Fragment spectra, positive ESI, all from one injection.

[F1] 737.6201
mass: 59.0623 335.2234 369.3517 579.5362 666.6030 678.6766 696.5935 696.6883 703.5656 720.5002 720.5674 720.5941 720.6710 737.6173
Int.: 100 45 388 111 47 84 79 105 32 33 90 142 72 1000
ion: - [C20H31O4+] [C27H45+] [C37H71O4+] [C44H78N2O2+•] - [C45H78NO4+ loss of C2H3N] - - - - [C47H78NO4+ loss of NH3] - [precursor]
Interpretation: Ion formula probably C47H81N2O4+. Another ion of the same compound would help confirm this. Elutes at 548 s.

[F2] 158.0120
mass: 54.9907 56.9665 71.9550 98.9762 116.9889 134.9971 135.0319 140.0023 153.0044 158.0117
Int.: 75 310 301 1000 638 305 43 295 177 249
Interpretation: Likely calcium adduct ion: CaC4H8NO3+. Elutes at 1082 s.

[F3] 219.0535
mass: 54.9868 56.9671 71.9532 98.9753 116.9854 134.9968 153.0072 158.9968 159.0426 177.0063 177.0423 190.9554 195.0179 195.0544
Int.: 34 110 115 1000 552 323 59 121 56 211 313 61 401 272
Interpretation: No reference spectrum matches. Formula: undetermined. Neutral losses: C2H2O to 177.0423, C3H6 to 177.0063. Elutes at 1084 s.

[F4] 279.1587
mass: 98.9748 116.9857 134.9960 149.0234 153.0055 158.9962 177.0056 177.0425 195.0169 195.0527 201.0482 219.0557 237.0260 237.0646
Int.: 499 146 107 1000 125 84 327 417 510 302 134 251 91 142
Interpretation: Likely formula C16H22O4 ([M+H]+, ion C16H23O4+). Much of the strong signal is not assigned to this ion. Elutes at 516 s.

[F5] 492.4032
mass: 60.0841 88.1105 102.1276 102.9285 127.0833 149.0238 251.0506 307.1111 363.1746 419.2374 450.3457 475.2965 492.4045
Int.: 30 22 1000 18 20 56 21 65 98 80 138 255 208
ion: - - [C6H16N+] - - [C8H5O3+] - - - - - - [precursor]
Interpretation: Ion formula probably C30H54NO4+. A better scan would help confirm this. Elutes at 522 s.

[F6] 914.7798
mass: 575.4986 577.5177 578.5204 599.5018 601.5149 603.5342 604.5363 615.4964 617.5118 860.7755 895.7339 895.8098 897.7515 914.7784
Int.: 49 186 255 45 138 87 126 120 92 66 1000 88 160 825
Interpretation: Ion formula C57H104NO7+; adduct and structure open. Elutes at 579 s.

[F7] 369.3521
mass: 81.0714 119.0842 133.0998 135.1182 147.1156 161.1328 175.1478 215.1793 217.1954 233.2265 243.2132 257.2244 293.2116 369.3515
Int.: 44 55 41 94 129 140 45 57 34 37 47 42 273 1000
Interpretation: Ion formula C27H45+; adduct and structure open. A better scan would help confirm this. Elutes at 532 s.

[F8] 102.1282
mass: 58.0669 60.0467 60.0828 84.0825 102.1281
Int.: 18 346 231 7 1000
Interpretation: Ion formula probably C6H16N+. Elutes at 506 s.

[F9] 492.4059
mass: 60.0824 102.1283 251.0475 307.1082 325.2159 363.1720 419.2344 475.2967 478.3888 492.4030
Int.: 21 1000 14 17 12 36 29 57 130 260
ion: - [C6H16N+] - - - - - - [C29H52NO4+ loss of CH2] [precursor]
Interpretation: Ion formula probably C30H54NO4+. Elutes at 705 s.

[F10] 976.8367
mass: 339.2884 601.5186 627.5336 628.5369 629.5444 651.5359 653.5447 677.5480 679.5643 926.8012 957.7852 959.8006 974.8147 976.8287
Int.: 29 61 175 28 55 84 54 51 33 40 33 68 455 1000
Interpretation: Ion formula C63H110NO6+; adduct and structure open. Elutes at 627 s.

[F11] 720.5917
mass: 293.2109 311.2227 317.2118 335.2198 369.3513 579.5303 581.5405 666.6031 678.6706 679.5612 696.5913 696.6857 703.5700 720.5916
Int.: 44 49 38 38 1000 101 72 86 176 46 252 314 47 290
ion: [C18H29O3+] [C18H31O4+] - - [C27H45+ from *C1CCC2(C)C(=CCC3C2CCC2(C)C(C(C)CCCC(C)C)CCC32)C1] - - - - - - - [C47H75O4+ loss of NH3] [precursor]
Interpretation: [M+NH4]+ of C47H74O4, probably CCCCCC(O)C=CC1C(=O)C=CC1CC=CCCCC(=O)OC1CCC2(C)C(=CCC3C2CCC2(C)C(C(C)CCCC(C)C)CCC32)C1. Likely class: Steroids and steroid derivatives. Elutes at 548 s.
Chance of each structure for C47H74O4 [M+NH4]+: CCCCCC(O)C=CC1C(=O)C=CC1CC=CCCCC(=O)OC1CCC2(C)C(=CCC3C2CCC2(C)C(C(C)CCCC(C)C)CCC32)C1 (0.73); not listed (0.27)

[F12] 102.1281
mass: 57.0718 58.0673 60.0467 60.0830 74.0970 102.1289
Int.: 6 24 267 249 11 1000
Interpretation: Ion formula probably C6H16N+. Possibly formed in the source. Elutes at 707 s.

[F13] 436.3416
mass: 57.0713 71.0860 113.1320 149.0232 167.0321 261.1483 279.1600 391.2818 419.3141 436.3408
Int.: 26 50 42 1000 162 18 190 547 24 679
ion: - [C5H11+] [C8H17+] [C8H5O3+] - - [C16H23O4+] [C24H39O4+ loss of C2H7N] - [precursor]
Interpretation: Likely formula C26H42O4 ([M+NH4]+, ion C26H46NO4+). Likely class: Benzene and substituted derivatives. A better scan would help confirm this. Elutes at 504 s.

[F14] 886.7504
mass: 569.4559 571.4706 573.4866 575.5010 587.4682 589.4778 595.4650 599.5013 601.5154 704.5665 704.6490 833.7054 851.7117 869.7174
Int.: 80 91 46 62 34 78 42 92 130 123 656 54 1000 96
ion: [C37H61O4+] [C37H63O4+] [C37H65O4+] [C37H67O4+] - - - [C39H67O4+] [C39H69O4+] - [C49H84O2+•] [C55H93O5+ loss of 2 H2O + NH3] [C55H95O6+ loss of H2O + NH3] [C55H97O7+ loss of NH3]
Interpretation: Ion formula probably C55H100NO7+. Elutes at 536 s.

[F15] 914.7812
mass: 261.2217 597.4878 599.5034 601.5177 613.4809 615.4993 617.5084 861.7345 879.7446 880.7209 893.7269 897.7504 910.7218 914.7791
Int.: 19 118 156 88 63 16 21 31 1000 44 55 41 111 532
ion: - [C39H65O4+] [C39H67O4+] [C39H69O4+] [C39H65O5+] - - - [C57H99O6+ loss of H2O + NH3] - - [C57H101O7+ loss of NH3] - [precursor]
Interpretation: Ion formula probably C57H104NO7+. Elutes at 546 s.

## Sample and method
Organism or sample type: Mus musculus
Sample: treatment: maternal Mediterranean high-fat diet, no BPA; material: plasma; time: 10 months
Title: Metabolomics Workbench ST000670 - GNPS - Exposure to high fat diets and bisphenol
